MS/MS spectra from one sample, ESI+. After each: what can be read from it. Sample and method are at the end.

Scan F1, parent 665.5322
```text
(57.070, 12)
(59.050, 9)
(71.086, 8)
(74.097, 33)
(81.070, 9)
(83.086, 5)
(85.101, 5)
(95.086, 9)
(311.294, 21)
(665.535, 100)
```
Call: Small ions: 95.086 C7H11+, 85.101 C6H13+, 83.086 C6H11+, 81.070 C6H9+, 74.097 C4H12N+. Observed at 12.0 min.

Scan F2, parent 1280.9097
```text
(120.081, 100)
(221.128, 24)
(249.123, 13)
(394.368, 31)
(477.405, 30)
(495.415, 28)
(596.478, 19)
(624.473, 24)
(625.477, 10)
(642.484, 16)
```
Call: Small ions: 120.081 C8H10N+. Often a marker: 120.081 (phenylalanine immonium); isomers are possible. Observed at 12.1 min.

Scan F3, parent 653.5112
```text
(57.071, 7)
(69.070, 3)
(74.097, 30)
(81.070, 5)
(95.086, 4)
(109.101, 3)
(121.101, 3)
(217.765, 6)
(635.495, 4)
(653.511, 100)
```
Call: Small ions: 109.101 C8H13+, 95.086 C7H11+, 81.070 C6H9+, 69.070 C5H9+. Observed at 12.0 min.

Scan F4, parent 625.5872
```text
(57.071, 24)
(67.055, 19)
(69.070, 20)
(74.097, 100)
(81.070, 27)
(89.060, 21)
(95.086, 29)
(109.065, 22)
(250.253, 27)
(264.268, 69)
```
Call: Small ions: 109.065 C7H9O+, 95.086 C7H11+, 81.070 C6H9+. Observed at 12.0 min.

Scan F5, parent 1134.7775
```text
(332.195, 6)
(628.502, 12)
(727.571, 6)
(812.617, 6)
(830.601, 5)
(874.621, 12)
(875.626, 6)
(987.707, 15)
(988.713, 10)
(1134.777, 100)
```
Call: No annotation. Observed at 12.0 min.

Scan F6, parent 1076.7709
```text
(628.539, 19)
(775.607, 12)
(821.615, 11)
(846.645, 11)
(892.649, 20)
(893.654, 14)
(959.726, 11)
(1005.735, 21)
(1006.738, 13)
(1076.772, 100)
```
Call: Not annotated. Observed at 12.0 min.

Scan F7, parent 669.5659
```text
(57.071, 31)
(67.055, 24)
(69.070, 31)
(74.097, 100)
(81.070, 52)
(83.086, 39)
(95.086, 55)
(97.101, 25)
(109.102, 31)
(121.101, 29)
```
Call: Best ion formula, uncertain: C40H77O7+. (p = 0.58). Observed at 12.0 min.
Structure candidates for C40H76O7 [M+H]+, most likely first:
  CCCCCCCCC=CCCCCCCCC(=O)OCC(CO)OCC(CO)OC(=O)CCCCCCCCCCCCCCC 20%
  CCCCCCCCC=CCCCCCCCC(=O)OCC(CO)OC(CO)COC(=O)CCCCCCCCCCCCCCC 6%
  other 74%
Peak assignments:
  109.102: C8H13+
  97.101: C7H13+
  95.086: C7H11+
  83.086: C6H11+
  81.070: C6H9+
  69.070: C5H9+
  67.055: C5H7+
  57.071: C4H9+

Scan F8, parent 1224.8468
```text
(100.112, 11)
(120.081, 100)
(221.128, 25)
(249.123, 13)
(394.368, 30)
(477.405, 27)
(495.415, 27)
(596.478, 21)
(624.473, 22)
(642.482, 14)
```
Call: Small ions: 120.081 C8H10N+, 100.112 C6H14N+. Often a marker: 120.081 (phenylalanine immonium); isomers are possible. Observed at 12.1 min.

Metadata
Source given for the study: environmental samples
Acquired on: Q Exactive HF
Preparation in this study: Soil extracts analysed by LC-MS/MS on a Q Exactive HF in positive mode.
Method: positive mode LC-MS/MS, Q Exactive HF
Material: forest soil
Setting: forest
Dataset: Tuebingen Forest Soil Meta-Metabolome
Tags: Soil, Meta-Metabolome
Repository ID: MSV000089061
